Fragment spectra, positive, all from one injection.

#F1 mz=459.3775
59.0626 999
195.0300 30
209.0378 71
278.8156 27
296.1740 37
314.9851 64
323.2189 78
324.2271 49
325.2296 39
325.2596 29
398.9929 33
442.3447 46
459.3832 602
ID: Composition C25H51N2O5+; not identified further. Another ion of the same compound would help confirm this. RT = 4.2 min

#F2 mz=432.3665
57.0347 55 C3H5O+
71.0863 26
75.0437 50 C3H7O2+
116.9708 57
119.0860 38
131.0691 285
133.0845 25
135.0804 23
195.0335 37
196.0341 31
237.0876 58
238.0868 124
249.2578 21
267.2631 43
281.1440 33
299.2803 23
341.3047 999 C21H41O3+ (loss of C3H9NO2)
373.3401 43
415.2183 247
415.2665 27
415.3420 718 C24H47O5+ (loss of NH3)
ID: Best ion formula, uncertain: C24H50NO5+. RT = 4.2 min

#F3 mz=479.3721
57.0722 20
71.0881 19
89.0606 29
125.0615 33
151.0732 54
153.0546 147 C8H9O3+
165.0902 54 C10H13O2+
177.0885 32
179.1054 27
187.1113 19 C13H15O+
209.1162 19 C12H17O3+
219.1389 25 C14H19O2+
237.1502 38 C14H21O3+
251.1653 34 C15H23O3+
265.1795 55 C16H25O3+
279.1941 42 C17H27O3+
293.2072 58
307.2250 60 C19H31O3+
321.2394 80
335.2592 64 C21H35O3+
349.2705 24
391.3149 64
391.3338 25
419.3510 345 C27H47O3+ (loss of C2H4O2)
461.3598 137 C29H49O4+ (loss of H2O)
462.3721 30
462.3955 23
479.3721 999 C29H51O5+ (precursor)
ID: Likely formula C29H50O5 ([M+H]+, ion C29H51O5+). Confidence 0.82. RT = 4.2 min

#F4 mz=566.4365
135.1213 32
147.1172 36
161.1337 40
195.0387 113
196.0400 42
215.1766 21
219.2115 23
235.2384 30
247.2355 26
259.2378 34
312.0028 21
329.0006 37
369.3511 999 C27H45+
371.0508 99
372.0554 310
423.3192 30
ID: Likely formula C33H56O6 ([M+NH4]+, ion C33H60NO6+). Confidence 0.72. RT = 4.3 min.
Candidates for C33H56O6 [M+NH4]+, with the chance of each: cholesteryl galactoside, CC(C)CCCC(C)C1CCC2C3CC=C4CC(OC5OC(CO)C(O)C(O)C5O)CCC4(C)C3CCC12C (48%) | something else (52%)

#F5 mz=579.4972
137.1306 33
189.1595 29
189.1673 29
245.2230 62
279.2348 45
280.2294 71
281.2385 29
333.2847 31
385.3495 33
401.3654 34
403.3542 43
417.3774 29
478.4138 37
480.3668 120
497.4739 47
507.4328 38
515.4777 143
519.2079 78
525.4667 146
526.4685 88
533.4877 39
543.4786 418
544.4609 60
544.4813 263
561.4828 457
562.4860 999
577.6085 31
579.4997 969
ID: Best ion formula, uncertain: C36H67O5+. A better scan would help confirm this. RT = 4.3 min

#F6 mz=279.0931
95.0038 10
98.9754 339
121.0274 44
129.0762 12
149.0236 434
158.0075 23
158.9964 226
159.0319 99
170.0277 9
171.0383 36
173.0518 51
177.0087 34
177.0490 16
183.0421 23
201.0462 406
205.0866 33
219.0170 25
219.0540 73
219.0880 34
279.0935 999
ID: Composition C18H16OP+; not identified further. RT = 4.3 min

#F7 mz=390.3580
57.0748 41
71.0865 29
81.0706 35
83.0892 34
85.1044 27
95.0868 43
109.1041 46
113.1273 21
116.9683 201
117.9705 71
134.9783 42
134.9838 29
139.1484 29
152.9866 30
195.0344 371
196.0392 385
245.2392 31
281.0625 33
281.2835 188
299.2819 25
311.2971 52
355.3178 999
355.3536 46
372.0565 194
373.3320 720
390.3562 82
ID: Composition C22H48NO4+; not identified further. A better scan would help confirm this. RT = 4.3 min

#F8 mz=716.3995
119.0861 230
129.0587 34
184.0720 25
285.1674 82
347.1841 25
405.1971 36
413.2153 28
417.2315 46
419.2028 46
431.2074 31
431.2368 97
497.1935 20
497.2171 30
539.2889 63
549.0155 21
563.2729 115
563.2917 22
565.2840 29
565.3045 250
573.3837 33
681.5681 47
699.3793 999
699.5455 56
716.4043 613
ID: Mass differences fit NH3 to 699.3793. Fragments with one fitting formula: 119.0861 C9H11+. RT = 4.3 min

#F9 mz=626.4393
59.0664 6
159.0792 59
163.1186 5
196.0410 9
201.0880 38
201.1030 7
215.1463 11
217.0813 6
219.1008 122 C13H15O3+
219.1736 33 C15H23O+
237.0856 17
238.0850 19 C15H12NO2+
257.1497 8
260.1618 15
275.1634 87 C17H23O3+
331.2048 6
331.2252 67 C21H31O3+
385.1632 167 C22H25O6+
431.3924 14 C29H51O2+
432.1131 11
432.3814 5
441.2238 94
497.2281 9
497.2945 36 C30H41O6+
564.2239 7
591.4994 8
609.5092 10
626.4379 999 C38H60NO6+ (precursor)
ID: [M+NH4]+ of C38H56O6; best candidate, uncertain: CC(C)(C)c1cc(CCC(=O)OCC=CCOC(=O)CCc2cc(C(C)(C)C)c(O)c(C(C)(C)C)c2)cc(C(C)(C)C)c1O. Confidence 0.54. RT = 4.3 min.
Candidates for C38H56O6 [M+NH4]+, with the chance of each: CC(C)(C)c1cc(CCC(=O)OCC=CCOC(=O)CCc2cc(C(C)(C)C)c(O)c(C(C)(C)C)c2)cc(C(C)(C)C)c1O (54%) | something else (46%)

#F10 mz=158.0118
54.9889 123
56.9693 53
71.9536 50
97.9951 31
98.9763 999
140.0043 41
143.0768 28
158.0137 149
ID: Reads as inorganic or metal-containing ion. Confidence 0.80. RT = 4.4 min

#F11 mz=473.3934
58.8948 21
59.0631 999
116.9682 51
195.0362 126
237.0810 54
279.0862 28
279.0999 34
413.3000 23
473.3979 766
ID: Best ion formula, uncertain: C26H53N2O5+. Another ion of the same compound would help confirm this. Much of the strong signal is not assigned to this ion. RT = 4.4 min

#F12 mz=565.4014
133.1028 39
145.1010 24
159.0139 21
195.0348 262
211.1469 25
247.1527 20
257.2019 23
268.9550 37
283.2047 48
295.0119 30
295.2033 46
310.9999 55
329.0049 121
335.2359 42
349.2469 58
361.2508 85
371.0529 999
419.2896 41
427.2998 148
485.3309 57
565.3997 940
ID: Best ion formula, uncertain: C40H53O2+. Much of the strong signal is not assigned to this ion. RT = 4.4 min

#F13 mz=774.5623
184.0733 259 C5H15NO4P+
756.5532 773 C42H79NO8P+ (loss of H2O)
774.5610 999 C42H81NO9P+ (precursor)
ID: Probably PC 34:2;O, C42H80NO9P, as [M+H]+. Confidence 0.75. RT = 4.5 min

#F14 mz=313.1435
59.0630 35
65.0405 26
91.0553 878 C7H7+
118.0859 32
121.0267 33
149.0237 999 C8H5O3+
205.0867 271 C12H13O3+
239.0656 57
271.9439 30
295.0884 28
295.2289 37
296.1981 84
313.1429 297 C19H21O4+ (precursor)
ID: [M+H]+ of C19H20O4; probably Benzyl butyl phthalate, CCCCOC(=O)c1ccccc1C(=O)OCc1ccccc1 or a near isomer. Likely class: Benzene and substituted derivatives. A better scan would help confirm this. Confidence 0.77. RT = 4.5 min.
Candidates for C19H20O4 [M+H]+, with the chance of each: Benzyl butyl phthalate, CCCCOC(=O)c1ccccc1C(=O)OCc1ccccc1 (77%) | something else (23%)

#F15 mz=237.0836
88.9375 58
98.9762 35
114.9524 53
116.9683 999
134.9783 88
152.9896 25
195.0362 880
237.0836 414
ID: Likely calcium adduct ion: CaC8H21O3S+. Confidence 0.93. RT = 4.5 min

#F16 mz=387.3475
57.0726 43
71.0876 38
81.0717 30
85.1025 30
95.0862 49 C7H11+
97.1030 21
109.1017 30
123.1178 25
195.0363 21
277.2913 32
295.3000 201 C20H39O+ (loss of C3H8O3)
313.3088 77 C20H41O2+ (loss of C3H6O2)
369.3364 999 C23H45O3+ (loss of H2O)
387.3473 327 C23H47O4+ (precursor)
ID: Probably MG 20:0, C23H46O4, as [M+H]+. Confidence 0.89. RT = 4.7 min

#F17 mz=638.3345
223.0515 32
271.2029 22
279.1148 31
335.1761 40
453.1215 64 C21H27O7P2+
509.1842 230 C25H35O7P2+
565.2458 162 C29H43O7P2+ (loss of C4H11N)
621.3093 999 C33H51O7P2+ (loss of NH3)
638.3362 148 C33H54NO7P2+ (precursor)
ID: Best ion formula, uncertain: C33H54NO7P2+. Confidence 0.59. RT = 4.7 min.
Candidates for C33H50O7P2 [M+NH4]+, with the chance of each: CC(C)(C)c1ccc(OP2OCC3(CO2)COP(=O)(Oc2ccc(C(C)(C)C)cc2C(C)(C)C)OC3)c(C(C)(C)C)c1 (39%) | something else (61%)

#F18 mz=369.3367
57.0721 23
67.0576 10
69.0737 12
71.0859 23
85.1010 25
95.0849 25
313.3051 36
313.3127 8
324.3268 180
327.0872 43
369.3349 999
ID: Fragments with one fitting formula: 85.1010 C6H13+, 71.0859 C5H11+. RT = 4.7 min

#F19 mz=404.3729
57.0726 29
71.0872 29
85.1025 22
95.0863 28
109.1023 21
123.1179 21
277.2899 28
295.2977 227 C20H39O+
313.3075 61
369.3358 999 C23H45O3+ (loss of H2O + NH3)
387.3457 489 C23H47O4+ (loss of NH3)
404.3726 75 C23H50NO4+ (precursor)
ID: Tentatively the lipid MG 20:0 (C23H46O4, [M+NH4]+). Confidence 0.52. RT = 4.7 min

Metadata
Source: Homo sapiens
Study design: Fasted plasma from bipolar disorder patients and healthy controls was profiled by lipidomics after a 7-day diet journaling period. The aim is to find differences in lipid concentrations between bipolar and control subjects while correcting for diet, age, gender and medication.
Method: positive mode QTOF
Material: fasted plasma
Clinical group: bipolar disorder (type I)
Dataset: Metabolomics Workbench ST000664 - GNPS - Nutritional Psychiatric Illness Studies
